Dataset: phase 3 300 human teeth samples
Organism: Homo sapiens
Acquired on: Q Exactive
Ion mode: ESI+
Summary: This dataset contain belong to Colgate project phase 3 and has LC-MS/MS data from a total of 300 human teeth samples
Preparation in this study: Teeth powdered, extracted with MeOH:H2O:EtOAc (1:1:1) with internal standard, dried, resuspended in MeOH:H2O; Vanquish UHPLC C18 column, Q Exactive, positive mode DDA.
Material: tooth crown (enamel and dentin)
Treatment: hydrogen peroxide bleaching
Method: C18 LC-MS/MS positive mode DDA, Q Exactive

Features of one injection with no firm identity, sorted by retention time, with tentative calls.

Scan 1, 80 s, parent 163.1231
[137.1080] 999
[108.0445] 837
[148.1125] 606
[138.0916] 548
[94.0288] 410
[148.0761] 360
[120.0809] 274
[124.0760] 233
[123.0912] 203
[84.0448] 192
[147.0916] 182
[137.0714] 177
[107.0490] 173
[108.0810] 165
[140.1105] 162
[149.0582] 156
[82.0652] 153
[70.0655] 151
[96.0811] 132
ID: The ion is C10H15N2+. A better scan would help confirm this. Some main peaks are unassigned, so the spectrum may be mixed.

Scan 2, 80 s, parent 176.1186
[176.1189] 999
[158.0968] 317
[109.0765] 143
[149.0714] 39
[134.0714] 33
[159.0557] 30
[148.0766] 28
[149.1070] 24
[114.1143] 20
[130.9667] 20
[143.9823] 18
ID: The ion is C10H14N3+. A better scan would help confirm this.

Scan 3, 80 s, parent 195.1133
[138.0918] 999 = C8H12NO+ (C2H3NO lost)
[70.0656] 784 = C4H8N+ (C6H7NO2 lost)
[179.1181] 693
[180.1019] 578
[179.0822] 468 = C9H11N2O2+ (CH4 lost)
[151.0868] 338 = C8H11N2O+ (C2H4O lost)
[152.1074] 329 = C9H14NO+ (HNCO lost)
[84.0811] 325 = C5H10N+ (C5H5NO2 lost)
[124.0759] 259 = C7H10NO+ (C3H5NO lost)
[108.0449] 254 = C6H6NO+ (C4H9NO lost)
[98.0603] 250 = C5H8NO+ (C5H7NO lost)
[166.0867] 231 = C9H12NO2+ (CH3N lost)
[127.0869] 229 = C6H11N2O+ (C4H4O lost)
[155.1182] 216
[137.1077] 207 = C8H13N2+ (C2H2O2 lost)
[152.0709] 176 = C8H10NO2+ (C2H5N lost)
[138.0191] 168
[153.1026] 166 = C8H13N2O+ (C2H2O lost)
[141.1025] 142 = C7H13N2O+ (C3H2O lost)
[151.1235] 135 = C9H15N2+ (CO2 lost)
[137.0715] 130 = C7H9N2O+ (C3H6O lost)
[72.0811] 124 = C4H10N+ (C6H5NO2 lost)
[86.0965] 124 = C5H12N+ (C5H3NO2 lost)
[112.0759] 116 = C6H10NO+ (C4H5NO lost)
[155.0813] 113 = C7H11N2O2+ (C3H4 lost)
[165.1026] 106 = C9H13N2O+ (CH2O lost)
[180.1384] 103
[169.1337] 99
ID: Ion C10H15N2O2+, likely [M+H]+ of C10H14N2O2; structure open. A better scan would help confirm this. (p = 0.77).
Structure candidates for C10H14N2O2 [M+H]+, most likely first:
- Laccarin, CC(O)=C1C(O)=NC2C1=NCCC2C, p=0.08
- O=C1C2CCCN2C(=O)C2CCCN12, p=0.07
- none of these, p=0.85

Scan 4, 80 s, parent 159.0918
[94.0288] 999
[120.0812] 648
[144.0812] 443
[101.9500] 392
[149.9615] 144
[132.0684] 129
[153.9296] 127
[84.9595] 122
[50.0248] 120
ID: The ion is C10H11N2+. A better scan would help confirm this. Some main peaks are unassigned, so the spectrum may be mixed.

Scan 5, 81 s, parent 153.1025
[153.1024] 999 = C8H13N2O+ (precursor)
[136.1126] 219
[84.0811] 102 = C5H10N+ (C3H3NO lost)
[86.0967] 75 = C5H12N+ (C3HNO lost)
[72.0810] 70 = C4H10N+ (C4H3NO lost)
[108.0810] 56 = C7H10N+ (CH3NO lost)
[80.0496] 54 = C5H6N+ (C3H7NO lost)
[125.1077] 35 = C7H13N2+ (CO lost)
[96.0808] 32 = C6H10N+ (C2H3NO lost)
[126.0913] 26 = C7H12NO+ (HCN lost)
[109.0764] 23 = C6H9N2+ (C2H4O lost)
[110.0966] 22 = C7H12N+ (HNCO lost)
[134.0601] 22
[69.0703] 22 = C5H9+ (C3H4N2O lost)
[138.0790] 21
[111.0554] 20 = C5H7N2O+ (C3H6 lost)
[112.0757] 20 = C6H10NO+ (C2H3N lost)
[135.0914] 20 = C8H11N2+ (H2O lost)
[70.0656] 18 = C4H8N+ (C4H5NO lost)
[111.0803] 18 = C7H11O+ (CH2N2 lost)
[84.0447] 18 = C4H6NO+ (C4H7N lost)
[110.0605] 17 = C6H8NO+ (C2H5N lost)
[127.0876] 14 = C6H11N2O+ (C2H2 lost)
[84.9238] 14
[61.9472] 14
[109.0657] 13 = C7H9O+ (CH4N2 lost)
ID: Ion C8H13N2O+, likely [M+H]+ of C8H12N2O; structure open. (p = 0.85)

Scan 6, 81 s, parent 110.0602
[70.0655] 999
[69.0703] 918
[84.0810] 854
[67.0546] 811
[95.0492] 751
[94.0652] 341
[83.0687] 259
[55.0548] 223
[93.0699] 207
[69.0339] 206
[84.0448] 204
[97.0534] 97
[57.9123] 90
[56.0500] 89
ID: The ion is C6H8NO+.

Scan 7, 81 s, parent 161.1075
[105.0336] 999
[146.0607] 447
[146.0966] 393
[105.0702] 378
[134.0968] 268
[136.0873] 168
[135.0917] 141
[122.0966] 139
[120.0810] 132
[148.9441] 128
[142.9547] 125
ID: Ion formula probably C10H13N2+. Some main peaks are unassigned, so the spectrum may be mixed.

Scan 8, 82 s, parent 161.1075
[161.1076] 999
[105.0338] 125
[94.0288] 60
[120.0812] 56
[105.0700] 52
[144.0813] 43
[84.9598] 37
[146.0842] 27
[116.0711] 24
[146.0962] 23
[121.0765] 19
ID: The ion is C10H13N2+.

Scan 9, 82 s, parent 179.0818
[179.0819] 999 = C9H11N2O2+ (precursor)
[122.0966] 76
[105.0337] 70 = C7H5O+ (C2H6N2O lost)
[105.0699] 63 = C8H9+ (CH2N2O2 lost)
[151.0870] 48 = C8H11N2O+ (CO lost)
[161.0706] 48 = C9H9N2O+ (H2O lost)
[120.0811] 37 = C8H10N+ (CHNO2 lost)
[160.0760] 33
[134.0604] 32 = C8H8NO+ (CH3NO lost)
[161.1076] 30
[162.0553] 27 = C9H8NO2+ (NH3 lost)
[134.0967] 23
[162.0915] 23
[70.0653] 22 = C4H8N+ (C5H3NO2 lost)
[94.0651] 22 = C6H8N+ (C3H3NO2 lost)
[137.0713] 21 = C7H9N2O+ (C2H2O lost)
[150.0914] 18
[135.0919] 17 = C8H11N2+ (CO2 lost)
[94.0286] 16 = C5H4NO+ (C4H7NO lost)
[133.0764] 15 = C8H9N2+ (CH2O2 lost)
[152.0708] 15 = C8H10NO2+ (HCN lost)
[150.1028] 14
[111.0921] 14
[151.1239] 13
[110.0600] 12 = C6H8NO+ (C3H3NO lost)
[136.0749] 11
[96.0445] 11 = C5H6NO+ (C4H5NO lost)
[84.0809] 11
ID: Ion formula probably C9H11N2O2+. (p = 0.82)

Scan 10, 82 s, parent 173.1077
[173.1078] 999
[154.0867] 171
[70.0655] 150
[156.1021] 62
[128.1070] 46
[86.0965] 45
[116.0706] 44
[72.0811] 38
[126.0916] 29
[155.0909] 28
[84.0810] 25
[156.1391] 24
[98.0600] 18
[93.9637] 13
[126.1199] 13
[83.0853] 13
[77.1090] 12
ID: Ion formula probably C11H13N2+. Another ion of the same compound would help confirm this.

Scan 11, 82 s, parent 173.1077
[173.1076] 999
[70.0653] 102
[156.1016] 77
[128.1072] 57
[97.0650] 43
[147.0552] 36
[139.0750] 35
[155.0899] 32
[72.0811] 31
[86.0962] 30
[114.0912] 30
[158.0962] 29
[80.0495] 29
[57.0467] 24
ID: Ion formula probably C11H13N2+. Another ion of the same compound would help confirm this.

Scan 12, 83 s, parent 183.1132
[113.9640] 999
[94.0288] 658 = C5H4NO+ (C4H11NO lost)
[141.9590] 324
[151.0868] 261 = C8H11N2O+ (CH4O lost)
[70.0655] 255 = C4H8N+ (C5H7NO2 lost)
[183.1134] 255 = C9H15N2O2+ (precursor)
[141.1026] 222 = C7H13N2O+ (C2H2O lost)
[166.0863] 193 = C9H12NO2+ (NH3 lost)
[138.0922] 163 = C8H12NO+ (CH3NO lost)
[155.0818] 160 = C7H11N2O2+ (C2H4 lost)
[166.1232] 147
[123.0807] 137 = C8H11O+ (CH4N2O lost)
[131.9745] 112
[101.9499] 112
[124.0760] 112 = C7H10NO+ (C2H5NO lost)
[72.9374] 87
[164.0707] 76
[159.9696] 75
[137.0714] 70 = C7H9N2O+ (C2H6O lost)
[110.0600] 67 = C6H8NO+ (C3H7NO lost)
[165.1026] 63 = C9H13N2O+ (H2O lost)
[97.9691] 58
[84.0810] 54 = C5H10N+ (C4H5NO2 lost)
[95.0855] 51 = C7H11+ (C2H4N2O2 lost)
[155.1182] 50 = C8H15N2O+ (CO lost)
[138.0554] 49 = C7H8NO2+ (C2H7N lost)
[123.0918] 46 = C7H11N2+ (C2H4O2 lost)
[72.0811] 45 = C4H10N+ (C5H5NO2 lost)
ID: Ion C9H15N2O2+, likely [M+H]+ of C9H14N2O2; structure open. (p = 0.80)

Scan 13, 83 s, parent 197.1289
[72.0811] 999 = C4H10N+ (C6H7NO2 lost)
[129.1026] 657 = C6H13N2O+ (C4H4O lost)
[70.0655] 215 = C4H8N+ (C6H9NO2 lost)
[86.0966] 176 = C5H12N+ (C5H5NO2 lost)
[154.0870] 167 = C8H12NO2+ (C2H5N lost)
[139.0869] 109 = C7H11N2O+ (C3H6O lost)
[153.1020] 107 = C8H13N2O+ (C2H4O lost)
[181.1330] 107
[130.9664] 98
[126.0915] 93 = C7H12NO+ (C3H5NO lost)
[115.0866] 92 = C5H11N2O+ (C5H6O lost)
[140.1073] 92 = C8H14NO+ (C2H3NO lost)
[139.1232] 91 = C8H15N2+ (C2H2O2 lost)
[84.0808] 83 = C5H10N+ (C5H7NO2 lost)
[100.0758] 79 = C5H10NO+ (C5H7NO lost)
[168.1020] 76 = C9H14NO2+ (CH3N lost)
[112.0760] 74 = C6H10NO+ (C4H7NO lost)
[148.9771] 72
[181.0980] 62 = C9H13N2O2+ (CH4 lost)
[143.1183] 61 = C7H15N2O+ (C3H2O lost)
[169.1340] 61 = C9H17N2O+ (CO lost)
[114.0915] 60 = C6H12NO+ (C4H5NO lost)
[111.0916] 59 = C6H11N2+ (C4H6O2 lost)
[167.1182] 57 = C9H15N2O+ (CH2O lost)
[115.0505] 55 = C4H7N2O2+ (C6H10 lost)
[100.0392] 55 = C4H6NO2+ (C6H11N lost)
[128.9510] 54
[180.1214] 53
ID: Ion formula probably C10H17N2O2+. (p = 0.75)

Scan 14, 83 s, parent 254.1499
[115.0869] 999 = C5H11N2O+ (C7H9NO2 lost)
[70.0654] 531 = C4H8N+ (C8H12N2O3 lost)
[141.0665] 317 = C6H9N2O2+ (C6H11NO lost)
[211.1079] 251 = C10H15N2O3+ (C2H5N lost)
[114.0916] 246 = C6H12NO+ (C6H8N2O2 lost)
[72.0812] 243 = C4H10N+ (C8H10N2O3 lost)
[129.1025] 185 = C6H13N2O+ (C6H7NO2 lost)
[113.0712] 180 = C5H9N2O+ (C7H11NO2 lost)
[112.0759] 177 = C6H10NO+ (C6H10N2O2 lost)
[140.0710] 142 = C7H10NO2+ (C5H10N2O lost)
[130.1055] 106
[197.1290] 103 = C10H17N2O2+ (C2H3NO lost)
[100.0758] 97 = C5H10NO+ (C7H10N2O2 lost)
[84.0811] 96 = C5H10N+ (C7H10N2O3 lost)
[126.0553] 88 = C6H8NO2+ (C6H12N2O lost)
[86.0604] 83 = C4H8NO+ (C8H12N2O2 lost)
[149.0600] 80 = C9H9O2+ (C3H11N3O lost)
[86.0965] 71 = C5H12N+ (C7H8N2O3 lost)
[98.0967] 66 = C6H12N+ (C6H8N2O3 lost)
[98.0602] 65 = C5H8NO+ (C7H12N2O2 lost)
[179.0819] 61 = C9H11N2O2+ (C3H9NO lost)
[169.1343] 59 = C9H17N2O+ (C3H3NO2 lost)
[212.1383] 57
[143.1181] 56 = C7H15N2O+ (C5H5NO2 lost)
[153.0663] 55 = C7H9N2O2+ (C5H11NO lost)
[142.0863] 52 = C7H12NO2+ (C5H8N2O lost)
[172.1095] 48
[202.9018] 48
ID: Ion formula probably C12H20N3O3+. (p = 0.75)

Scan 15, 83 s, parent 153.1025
[138.0917] 999
[113.1074] 661
[110.0968] 435 = C7H12N+ (HNCO lost)
[84.0810] 430 = C5H10N+ (C3H3NO lost)
[70.0655] 372 = C4H8N+ (C4H5NO lost)
[127.0867] 234 = C6H11N2O+ (C2H2 lost)
[124.0763] 229 = C7H10NO+ (CH3N lost)
[95.0856] 201 = C7H11+ (CH2N2O lost)
[96.0807] 200 = C6H10N+ (C2H3NO lost)
[85.0841] 179
[109.0653] 176 = C7H9O+ (CH4N2 lost)
[72.0811] 170 = C4H10N+ (C4H3NO lost)
[137.1162] 143
[139.0747] 139
[110.0604] 125 = C6H8NO+ (C2H5N lost)
[86.0967] 120 = C5H12N+ (C3HNO lost)
[112.0761] 119 = C6H10NO+ (C2H3N lost)
[96.0447] 119 = C5H6NO+ (C3H7N lost)
[137.0603] 116
[97.0651] 109 = C6H9O+ (C2H4N2 lost)
[82.0655] 105 = C5H8N+ (C3H5NO lost)
[109.1014] 104
[126.0904] 88
[151.1216] 84
[131.9517] 84
[109.0762] 80 = C6H9N2+ (C2H4O lost)
[93.0698] 79 = C7H9+ (CH4N2O lost)
[137.0959] 78
ID: The ion is C8H13N2O+. (p = 0.98)

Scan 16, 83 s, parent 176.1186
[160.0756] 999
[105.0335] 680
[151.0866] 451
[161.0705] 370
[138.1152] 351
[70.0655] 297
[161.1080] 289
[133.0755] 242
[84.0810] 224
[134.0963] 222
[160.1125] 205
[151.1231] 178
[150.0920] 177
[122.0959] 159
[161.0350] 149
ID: The ion is C10H14N3+. A better scan would help confirm this. Some main peaks are unassigned, so the spectrum may be mixed.

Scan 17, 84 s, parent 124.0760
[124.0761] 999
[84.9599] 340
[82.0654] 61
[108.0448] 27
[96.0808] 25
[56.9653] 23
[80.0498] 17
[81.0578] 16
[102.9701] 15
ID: The ion is C7H10NO+. Another ion of the same compound would help confirm this.

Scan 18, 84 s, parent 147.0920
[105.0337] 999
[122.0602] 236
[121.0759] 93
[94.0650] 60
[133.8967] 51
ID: Ion formula probably C9H11N2+. Another ion of the same compound would help confirm this. Some main peaks are unassigned, so the spectrum may be mixed.

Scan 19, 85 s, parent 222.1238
[140.0710] 999 = C7H10NO2+ (C4H6N2 lost)
[70.0655] 710 = C4H8N+ (C7H8N2O2 lost)
[127.0505] 358 = C5H7N2O2+ (C6H9N lost)
[207.1494] 263
[150.0917] 199 = C9H12NO+ (C2H4N2O lost)
[165.1027] 171 = C9H13N2O+ (C2H3NO lost)
[139.0871] 142 = C7H11N2O+ (C4H5NO lost)
[99.0556] 126 = C4H7N2O+ (C7H9NO lost)
[145.0613] 103
[140.1433] 100
[100.0757] 95 = C5H10NO+ (C6H6N2O lost)
[157.0974] 81 = C7H13N2O2+ (C4H3N lost)
[167.1545] 78
[109.0762] 73 = C6H9N2+ (C5H7NO2 lost)
[179.1186] 73 = C10H15N2O+ (HNCO lost)
[155.0457] 71
[207.1136] 71
[192.0639] 67
[111.0920] 66 = C6H11N2+ (C5H5NO2 lost)
[107.0494] 57 = C7H7O+ (C4H9N3O lost)
[193.0976] 57 = C10H13N2O2+ (CH3N lost)
[84.0808] 56 = C5H10N+ (C6H6N2O2 lost)
[86.0966] 52 = C5H12N+ (C6H4N2O2 lost)
[179.0822] 52 = C9H11N2O2+ (C2H5N lost)
[155.1186] 50 = C8H15N2O+ (C3HNO lost)
[193.1336] 48
[127.0872] 46 = C6H11N2O+ (C5H5NO lost)
[82.0656] 43 = C5H8N+ (C6H8N2O2 lost)
ID: Ion formula probably C11H16N3O2+. (p = 0.88)
